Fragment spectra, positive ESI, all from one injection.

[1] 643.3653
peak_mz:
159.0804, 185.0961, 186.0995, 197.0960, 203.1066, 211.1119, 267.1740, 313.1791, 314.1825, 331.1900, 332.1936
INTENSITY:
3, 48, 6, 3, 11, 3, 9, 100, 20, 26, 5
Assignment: Formula: undetermined. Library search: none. RT = 4.0 min

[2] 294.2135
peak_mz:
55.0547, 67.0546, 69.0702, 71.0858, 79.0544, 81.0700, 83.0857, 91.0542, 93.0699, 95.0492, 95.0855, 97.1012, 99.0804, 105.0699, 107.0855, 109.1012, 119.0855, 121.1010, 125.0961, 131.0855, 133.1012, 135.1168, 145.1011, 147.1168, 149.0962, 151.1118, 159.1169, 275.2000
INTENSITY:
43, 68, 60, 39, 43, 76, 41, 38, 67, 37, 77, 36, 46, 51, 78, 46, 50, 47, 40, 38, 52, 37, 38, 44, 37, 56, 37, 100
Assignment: Best ion formula, uncertain: C18H29O3+. Likely class: Fatty Acyls. The selected precursor is its M+1 isotope peak. RT = 3.7 min

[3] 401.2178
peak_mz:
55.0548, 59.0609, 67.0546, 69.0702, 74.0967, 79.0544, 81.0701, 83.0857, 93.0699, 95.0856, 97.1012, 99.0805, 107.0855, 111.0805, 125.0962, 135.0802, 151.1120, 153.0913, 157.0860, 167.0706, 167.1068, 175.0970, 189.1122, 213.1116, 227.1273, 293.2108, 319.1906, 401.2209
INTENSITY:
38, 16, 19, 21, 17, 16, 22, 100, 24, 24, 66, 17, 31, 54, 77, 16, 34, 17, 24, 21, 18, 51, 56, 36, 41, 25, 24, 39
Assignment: Best ion formula, uncertain: C20H33O8+. RT = 3.7 min.
Peaks: 401.2209 = C20H33O8+ precursor | 319.1906 = C19H27O4+ loss of CH6O4 | 293.2108 = C18H29O3+ | 227.1273 = C12H19O4+ | 213.1116 = C11H17O4+ | 189.1122 = C9H17O4+ | 175.0970 = C8H15O4+ | 167.1068 = C10H15O2+ | 167.0706 = C9H11O3+ | 157.0860 = C8H13O3+ | 153.0913 = C9H13O2+ | 151.1120 = C10H15O+ | 135.0802 = C9H11O+ | 125.0962 = C8H13O+ | 111.0805 = C7H11O+ | 107.0855 = C8H11+ | 99.0805 = C6H11O+ | 97.1012 = C7H13+ | 95.0856 = C7H11+ | 93.0699 = C7H9+ | 83.0857 = C6H11+ | 81.0701 = C6H9+ | 79.0544 = C6H7+ | 69.0702 = C5H9+ | 67.0546 = C5H7+ | 55.0548 = C4H7+

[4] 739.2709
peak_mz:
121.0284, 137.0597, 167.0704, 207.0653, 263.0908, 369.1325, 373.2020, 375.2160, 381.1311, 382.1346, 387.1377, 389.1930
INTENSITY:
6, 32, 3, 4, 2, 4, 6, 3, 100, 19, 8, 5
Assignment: Best ion formula, uncertain: C40H44NaO12+. RT = 3.6 min.
Peaks: 389.1930 = C20H30NaO6+ | 381.1311 = C20H22NaO6+ | 373.2020 = C22H29O5+ | 137.0597 = C8H9O2+ | 121.0284 = C7H5O2+

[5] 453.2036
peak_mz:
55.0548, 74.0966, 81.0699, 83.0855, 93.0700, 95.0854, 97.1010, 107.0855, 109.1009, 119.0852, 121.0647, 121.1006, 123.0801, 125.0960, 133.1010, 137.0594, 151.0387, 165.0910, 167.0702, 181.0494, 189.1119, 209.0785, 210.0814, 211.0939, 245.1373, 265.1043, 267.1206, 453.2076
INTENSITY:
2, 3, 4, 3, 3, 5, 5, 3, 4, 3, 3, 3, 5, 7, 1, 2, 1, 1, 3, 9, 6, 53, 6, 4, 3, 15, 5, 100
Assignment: Low-mass fragments fit 121.1006 C9H13+, 119.0852 C9H11+, 109.1009 C8H13+, 107.0855 C8H11+, 97.1010 C7H13+, 95.0854 C7H11+, 83.0855 C6H11+, 81.0699 C6H9+, 74.0966 C4H12N+. Formula: undetermined. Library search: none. RT = 3.7 min

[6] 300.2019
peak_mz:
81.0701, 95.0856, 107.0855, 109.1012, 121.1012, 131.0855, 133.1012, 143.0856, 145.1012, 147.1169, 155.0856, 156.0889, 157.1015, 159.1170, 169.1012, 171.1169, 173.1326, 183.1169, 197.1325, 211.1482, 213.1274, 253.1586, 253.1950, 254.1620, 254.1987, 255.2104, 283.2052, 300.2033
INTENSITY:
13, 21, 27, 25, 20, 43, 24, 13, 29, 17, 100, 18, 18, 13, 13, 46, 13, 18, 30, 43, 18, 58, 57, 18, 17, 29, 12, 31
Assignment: Best ion formula, uncertain: C13H26N5O3+. The call may need more than this one scan. RT = 4.0 min

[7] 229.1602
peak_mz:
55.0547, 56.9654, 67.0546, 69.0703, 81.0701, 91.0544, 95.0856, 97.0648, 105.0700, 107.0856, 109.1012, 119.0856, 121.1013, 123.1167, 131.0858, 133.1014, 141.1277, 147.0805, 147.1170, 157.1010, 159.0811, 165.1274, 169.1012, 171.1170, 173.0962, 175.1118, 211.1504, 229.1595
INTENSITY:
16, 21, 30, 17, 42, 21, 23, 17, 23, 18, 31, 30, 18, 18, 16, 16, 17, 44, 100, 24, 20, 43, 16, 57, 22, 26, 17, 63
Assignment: Mass differences fit H2O to 211.1504. Low-mass fragments fit 171.1170 C13H15+, 169.1012 C13H13+, 157.1010 C12H13+, 147.1170 C11H15+, 133.1014 C10H13+, 131.0858 C10H11+, 123.1167 C9H15+, 121.1013 C9H13+, 119.0856 C9H11+, 109.1012 C8H13+, 107.0856 C8H11+, 105.0700 C8H9+, 97.0648 C6H9O+, 95.0856 C7H11+, 91.0544 C7H7+, 81.0701 C6H9+, 69.0703 C5H9+, 67.0546 C5H7+, 55.0547 C4H7+. Often a marker: 91.0544 (benzyl or tropylium); isomers are possible. Formula: undetermined. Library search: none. RT = 3.5 min

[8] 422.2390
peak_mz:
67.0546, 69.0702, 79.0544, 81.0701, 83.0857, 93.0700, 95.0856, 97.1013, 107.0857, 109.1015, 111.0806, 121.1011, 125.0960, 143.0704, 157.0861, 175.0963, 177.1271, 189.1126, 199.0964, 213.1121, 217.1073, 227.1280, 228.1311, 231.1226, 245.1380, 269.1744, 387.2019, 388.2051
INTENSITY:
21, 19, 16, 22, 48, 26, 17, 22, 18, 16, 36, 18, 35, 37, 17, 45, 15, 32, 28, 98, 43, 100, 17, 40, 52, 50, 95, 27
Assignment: Best ion formula, uncertain: C19H36NO9+. RT = 3.5 min.
Peaks: 387.2019 = C19H31O8+ loss of H2O + NH3 | 269.1744 = C15H25O4+ | 245.1380 = C12H21O5+ | 231.1226 = C11H19O5+ | 227.1280 = C12H19O4+ | 217.1073 = C10H17O5+ | 213.1121 = C11H17O4+ | 199.0964 = C10H15O4+ | 189.1126 = C9H17O4+ | 177.1271 = C12H17O+ | 175.0963 = C8H15O4+ | 157.0861 = C8H13O3+ | 143.0704 = C7H11O3+ | 125.0960 = C8H13O+ | 121.1011 = C9H13+ | 111.0806 = C7H11O+ | 109.1015 = C8H13+ | 107.0857 = C8H11+ | 97.1013 = C7H13+ | 95.0856 = C7H11+ | 93.0700 = C7H9+ | 83.0857 = C6H11+ | 81.0701 = C6H9+ | 79.0544 = C6H7+ | 69.0702 = C5H9+ | 67.0546 = C5H7+

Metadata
Source: Mus musculus
Instrument: Q Exactive
Study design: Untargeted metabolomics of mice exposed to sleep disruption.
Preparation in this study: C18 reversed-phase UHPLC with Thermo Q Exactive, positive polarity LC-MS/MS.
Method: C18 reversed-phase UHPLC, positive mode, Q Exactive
Treatment: sleep disruption (group not specified)
Strain: C57BL/6N
Dataset: ONR MouseStudy
Tags: Sleep disruption
